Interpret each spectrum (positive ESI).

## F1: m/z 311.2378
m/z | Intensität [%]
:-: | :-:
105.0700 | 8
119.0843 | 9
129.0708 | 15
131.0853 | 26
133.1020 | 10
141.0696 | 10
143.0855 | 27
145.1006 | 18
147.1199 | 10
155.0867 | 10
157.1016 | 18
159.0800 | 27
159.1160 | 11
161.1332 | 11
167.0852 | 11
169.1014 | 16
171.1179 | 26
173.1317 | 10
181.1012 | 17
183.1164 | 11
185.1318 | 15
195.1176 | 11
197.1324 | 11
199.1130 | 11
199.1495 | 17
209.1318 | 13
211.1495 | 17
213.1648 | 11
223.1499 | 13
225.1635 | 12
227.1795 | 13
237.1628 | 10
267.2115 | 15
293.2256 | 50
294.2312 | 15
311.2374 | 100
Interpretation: Tentative composition C22H31O+. Elutes at 483 s.
Peak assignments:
105.0700 = C8H9+
129.0708 = C10H9+
131.0853 = C10H11+
133.1020 = C10H13+
141.0696 = C11H9+
143.0855 = C11H11+
145.1006 = C11H13+
155.0867 = C12H11+
157.1016 = C12H13+
159.0800 = C11H11O+
161.1332 = C12H17+
167.0852 = C13H11+
169.1014 = C13H13+
171.1179 = C13H15+
181.1012 = C14H13+
183.1164 = C14H15+
195.1176 = C15H15+
197.1324 = C15H17+
199.1130 = C14H15O+
199.1495 = C15H19+
211.1495 = C16H19+
213.1648 = C16H21+ (C6H10O lost)
225.1635 = C17H21+ (C5H10O lost)
227.1795 = C17H23+ (C5H8O lost)
267.2115 = C20H27+ (C2H4O lost)
311.2374 = precursor

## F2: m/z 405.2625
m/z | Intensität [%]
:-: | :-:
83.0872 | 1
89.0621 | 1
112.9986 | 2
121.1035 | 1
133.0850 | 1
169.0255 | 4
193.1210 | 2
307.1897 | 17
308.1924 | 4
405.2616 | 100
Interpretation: Likely formula C22H38O5 ([M+Na]+, ion C22H38NaO5+). Elutes at 466 s.
Structure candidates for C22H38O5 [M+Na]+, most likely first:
misoprostol, CCCCC(C)(O)CC=CC1C(O)CC(=O)C1CCCCCCC(=O)OC 0.11
none of these 0.89
Peak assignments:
193.1210 = C10H18NaO2+
307.1897 = C16H28NaO4+ (C6H10O lost)
405.2616 = precursor

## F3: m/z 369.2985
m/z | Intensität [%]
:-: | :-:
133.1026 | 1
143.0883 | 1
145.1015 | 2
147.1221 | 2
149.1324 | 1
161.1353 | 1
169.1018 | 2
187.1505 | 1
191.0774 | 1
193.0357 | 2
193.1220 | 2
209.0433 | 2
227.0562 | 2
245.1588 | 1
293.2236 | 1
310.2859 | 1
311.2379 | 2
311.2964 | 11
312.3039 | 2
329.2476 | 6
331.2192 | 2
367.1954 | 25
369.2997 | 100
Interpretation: By mass alone: 169.1018 C13H13+, 149.1324 C11H17+, 145.1015 C11H13+. Elutes at 506 s.

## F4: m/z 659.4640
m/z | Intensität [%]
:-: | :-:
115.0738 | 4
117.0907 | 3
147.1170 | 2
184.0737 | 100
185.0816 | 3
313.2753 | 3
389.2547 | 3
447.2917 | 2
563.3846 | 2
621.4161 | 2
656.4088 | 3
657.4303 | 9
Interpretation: Candidate ion formulas, none certain: C38H63N2O7+, score 0.49. Elutes at 562 s.

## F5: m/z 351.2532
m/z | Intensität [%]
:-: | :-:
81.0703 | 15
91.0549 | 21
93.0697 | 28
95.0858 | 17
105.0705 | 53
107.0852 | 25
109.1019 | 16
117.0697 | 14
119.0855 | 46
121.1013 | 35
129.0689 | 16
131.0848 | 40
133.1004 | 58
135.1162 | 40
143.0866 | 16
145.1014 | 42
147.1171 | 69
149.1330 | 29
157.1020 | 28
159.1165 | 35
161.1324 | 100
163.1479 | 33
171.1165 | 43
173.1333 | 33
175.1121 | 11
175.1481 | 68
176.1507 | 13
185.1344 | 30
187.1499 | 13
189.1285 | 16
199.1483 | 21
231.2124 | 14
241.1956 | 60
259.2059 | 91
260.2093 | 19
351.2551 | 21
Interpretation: Likely the lipid MG 18:4 (C21H34O4, [M+H]+). Elutes at 444 s.
Peak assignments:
81.0703 = C6H9+
91.0549 = C7H7+
93.0697 = C7H9+
95.0858 = C7H11+
105.0705 = C8H9+
107.0852 = C8H11+
109.1019 = C8H13+
117.0697 = C9H9+
119.0855 = C9H11+
121.1013 = C9H13+
143.0866 = C11H11+
145.1014 = C11H13+
147.1171 = C11H15+
149.1330 = C11H17+
157.1020 = C12H13+
159.1165 = C12H15+
161.1324 = C12H17+
163.1479 = C12H19+
171.1165 = C13H15+
173.1333 = C13H17+
175.1121 = C12H15O+
175.1481 = C13H19+
189.1285 = C13H17O+
241.1956 = C18H25+
259.2059 = C18H27O+ (C3H8O3 lost)
351.2551 = precursor

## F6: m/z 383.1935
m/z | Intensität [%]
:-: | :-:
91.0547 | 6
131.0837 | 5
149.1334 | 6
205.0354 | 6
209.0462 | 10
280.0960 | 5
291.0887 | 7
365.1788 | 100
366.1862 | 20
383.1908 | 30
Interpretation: By mass alone: 149.1334 C11H17+, 91.0547 C7H7+. Elutes at 435 s.

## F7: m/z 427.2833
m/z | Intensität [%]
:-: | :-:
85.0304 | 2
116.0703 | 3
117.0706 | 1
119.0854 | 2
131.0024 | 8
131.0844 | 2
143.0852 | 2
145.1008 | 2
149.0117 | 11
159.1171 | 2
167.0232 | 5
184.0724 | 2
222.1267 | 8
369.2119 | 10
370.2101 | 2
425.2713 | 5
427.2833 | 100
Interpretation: Ion formula C25H40NaO4+; adduct and structure open. This ion alone may not settle the call. Elutes at 494 s.

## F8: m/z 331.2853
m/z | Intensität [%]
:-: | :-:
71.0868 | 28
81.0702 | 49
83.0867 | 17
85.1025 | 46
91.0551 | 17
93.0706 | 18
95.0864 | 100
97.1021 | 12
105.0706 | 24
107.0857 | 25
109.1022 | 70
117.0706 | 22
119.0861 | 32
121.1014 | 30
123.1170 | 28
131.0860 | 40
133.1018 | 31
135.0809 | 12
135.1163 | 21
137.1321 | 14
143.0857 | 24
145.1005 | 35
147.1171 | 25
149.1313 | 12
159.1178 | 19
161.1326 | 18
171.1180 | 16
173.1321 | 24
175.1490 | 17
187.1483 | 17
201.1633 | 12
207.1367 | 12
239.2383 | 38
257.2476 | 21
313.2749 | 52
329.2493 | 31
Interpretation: Likely the lipid MG 16:0 (C19H38O4, [M+H]+). Elutes at 508 s.
Peak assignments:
81.0702 = C6H9+
83.0867 = C6H11+
91.0551 = C7H7+
93.0706 = C7H9+
95.0864 = C7H11+
97.1021 = C7H13+
105.0706 = C8H9+
107.0857 = C8H11+
109.1022 = C8H13+
117.0706 = C9H9+
119.0861 = C9H11+
121.1014 = C9H13+
123.1170 = C9H15+
131.0860 = C10H11+
133.1018 = C10H13+
135.0809 = C9H11O+
135.1163 = C10H15+
137.1321 = C10H17+
147.1171 = C11H15+
159.1178 = C12H15+
161.1326 = C12H17+
173.1321 = C13H17+
175.1490 = C13H19+
239.2383 = C16H31O+ (C3H8O3 lost)
257.2476 = C16H33O2+ (C3H6O2 lost)
313.2749 = C19H37O3+ (H2O lost)

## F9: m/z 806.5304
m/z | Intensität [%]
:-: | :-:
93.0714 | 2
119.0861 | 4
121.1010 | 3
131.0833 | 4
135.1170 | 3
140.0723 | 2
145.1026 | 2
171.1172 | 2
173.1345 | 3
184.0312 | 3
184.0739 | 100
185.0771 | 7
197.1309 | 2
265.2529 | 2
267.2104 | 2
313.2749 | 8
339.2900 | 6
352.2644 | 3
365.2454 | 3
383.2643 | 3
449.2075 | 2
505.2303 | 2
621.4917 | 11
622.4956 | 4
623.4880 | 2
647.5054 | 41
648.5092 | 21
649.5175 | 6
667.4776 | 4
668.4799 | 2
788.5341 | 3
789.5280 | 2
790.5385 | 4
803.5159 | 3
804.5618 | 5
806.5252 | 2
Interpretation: Tentative composition C45H77NO9P+. Elutes at 570 s.
Peak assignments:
313.2749 = C19H37O3+
339.2900 = C21H39O3+

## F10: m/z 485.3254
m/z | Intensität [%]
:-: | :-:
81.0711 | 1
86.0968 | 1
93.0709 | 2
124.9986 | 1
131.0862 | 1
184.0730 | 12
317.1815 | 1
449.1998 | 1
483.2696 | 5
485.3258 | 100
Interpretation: By mass alone: 131.0862 C10H11+, 86.0968 C5H12N+. Elutes at 491 s.

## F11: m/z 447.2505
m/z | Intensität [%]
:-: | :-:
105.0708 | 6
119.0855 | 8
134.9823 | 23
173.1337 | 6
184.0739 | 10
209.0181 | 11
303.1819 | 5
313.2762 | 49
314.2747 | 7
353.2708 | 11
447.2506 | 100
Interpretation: Tentative composition C20H41NaO7P+. Elutes at 457 s.

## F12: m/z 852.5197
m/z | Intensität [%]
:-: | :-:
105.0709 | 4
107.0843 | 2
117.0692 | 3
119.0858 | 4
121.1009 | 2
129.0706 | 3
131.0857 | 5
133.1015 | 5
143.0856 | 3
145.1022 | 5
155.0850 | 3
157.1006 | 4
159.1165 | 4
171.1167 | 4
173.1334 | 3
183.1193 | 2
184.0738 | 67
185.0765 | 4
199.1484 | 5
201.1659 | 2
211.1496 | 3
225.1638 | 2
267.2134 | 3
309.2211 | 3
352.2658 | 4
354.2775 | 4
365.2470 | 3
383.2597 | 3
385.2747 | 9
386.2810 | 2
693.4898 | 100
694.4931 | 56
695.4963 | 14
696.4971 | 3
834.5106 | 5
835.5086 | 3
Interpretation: By mass alone: 145.1022 C11H13+, 131.0857 C10H11+. Elutes at 537 s.

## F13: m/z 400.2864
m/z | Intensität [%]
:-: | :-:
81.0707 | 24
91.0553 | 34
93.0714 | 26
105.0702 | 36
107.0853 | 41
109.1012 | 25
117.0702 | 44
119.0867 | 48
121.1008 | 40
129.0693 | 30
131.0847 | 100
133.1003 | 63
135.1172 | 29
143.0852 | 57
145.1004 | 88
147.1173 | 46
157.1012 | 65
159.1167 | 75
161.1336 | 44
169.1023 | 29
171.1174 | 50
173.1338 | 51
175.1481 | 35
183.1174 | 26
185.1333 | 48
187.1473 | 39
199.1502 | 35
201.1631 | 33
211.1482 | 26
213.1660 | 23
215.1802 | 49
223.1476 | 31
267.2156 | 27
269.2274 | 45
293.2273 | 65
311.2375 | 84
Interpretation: Ion formula C25H38NO3+; adduct and structure open. Elutes at 478 s.
Peak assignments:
81.0707 = C6H9+
91.0553 = C7H7+
105.0702 = C8H9+
107.0853 = C8H11+
109.1012 = C8H13+
117.0702 = C9H9+
119.0867 = C9H11+
121.1008 = C9H13+
129.0693 = C10H9+
135.1172 = C10H15+
143.0852 = C11H11+
147.1173 = C11H15+
157.1012 = C12H13+
159.1167 = C12H15+
161.1336 = C12H17+
169.1023 = C13H13+
171.1174 = C13H15+
173.1338 = C13H17+
175.1481 = C13H19+
183.1174 = C14H15+
185.1333 = C14H17+
211.1482 = C16H19+
215.1802 = C16H23+
269.2274 = C20H29+
293.2273 = C22H29+
311.2375 = C22H31O+ (C3H7NO2 lost)

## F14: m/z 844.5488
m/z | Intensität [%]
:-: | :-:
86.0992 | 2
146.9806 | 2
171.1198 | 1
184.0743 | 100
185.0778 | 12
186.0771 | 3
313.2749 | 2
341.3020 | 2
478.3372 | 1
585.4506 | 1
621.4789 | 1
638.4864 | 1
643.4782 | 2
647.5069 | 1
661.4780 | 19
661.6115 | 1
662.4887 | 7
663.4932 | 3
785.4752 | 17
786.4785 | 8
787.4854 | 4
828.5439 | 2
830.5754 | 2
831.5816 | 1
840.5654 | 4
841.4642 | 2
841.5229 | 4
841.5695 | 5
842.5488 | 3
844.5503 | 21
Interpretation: Tentative composition C46H80NNaO9P+. This ion alone may not settle the call. Elutes at 573 s.
Peak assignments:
662.4887 = C37H70NNaO5P+
785.4752 = C43H71NaO9P+ (C3H9N lost)

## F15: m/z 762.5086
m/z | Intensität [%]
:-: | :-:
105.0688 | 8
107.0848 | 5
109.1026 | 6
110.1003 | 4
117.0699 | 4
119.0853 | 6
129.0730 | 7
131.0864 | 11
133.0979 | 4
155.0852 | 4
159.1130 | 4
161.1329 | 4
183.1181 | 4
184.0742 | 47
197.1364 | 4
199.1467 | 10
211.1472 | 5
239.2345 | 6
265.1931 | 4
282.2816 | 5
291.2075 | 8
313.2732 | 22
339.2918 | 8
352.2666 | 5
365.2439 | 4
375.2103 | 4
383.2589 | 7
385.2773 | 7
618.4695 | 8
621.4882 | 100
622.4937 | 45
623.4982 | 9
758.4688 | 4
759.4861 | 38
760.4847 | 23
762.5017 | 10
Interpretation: Ion formula C43H73NO8P+; adduct and structure open. Elutes at 565 s.

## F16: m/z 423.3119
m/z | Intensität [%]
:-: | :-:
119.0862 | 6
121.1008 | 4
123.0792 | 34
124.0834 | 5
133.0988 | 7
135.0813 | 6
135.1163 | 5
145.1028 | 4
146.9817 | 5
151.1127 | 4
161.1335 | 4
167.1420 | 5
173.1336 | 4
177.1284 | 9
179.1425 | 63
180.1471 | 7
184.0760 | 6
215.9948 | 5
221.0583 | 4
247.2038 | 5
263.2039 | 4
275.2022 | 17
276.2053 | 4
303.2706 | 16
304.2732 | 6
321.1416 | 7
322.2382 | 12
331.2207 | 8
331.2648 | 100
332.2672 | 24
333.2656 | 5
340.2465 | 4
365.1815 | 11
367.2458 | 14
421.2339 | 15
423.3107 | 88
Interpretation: Ion formula C25H43O5+; adduct and structure open. This scan alone may not settle the call. Elutes at 440 s.

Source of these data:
Source given for the study: food metagenome
Instrument: maXis
Study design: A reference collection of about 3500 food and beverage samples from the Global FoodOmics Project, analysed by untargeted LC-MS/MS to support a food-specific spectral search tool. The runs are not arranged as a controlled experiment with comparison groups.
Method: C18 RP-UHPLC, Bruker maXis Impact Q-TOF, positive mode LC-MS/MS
Material: food and beverage
Extract: ethanol
Project: Global Foodomics dataset 3500
Tags: food
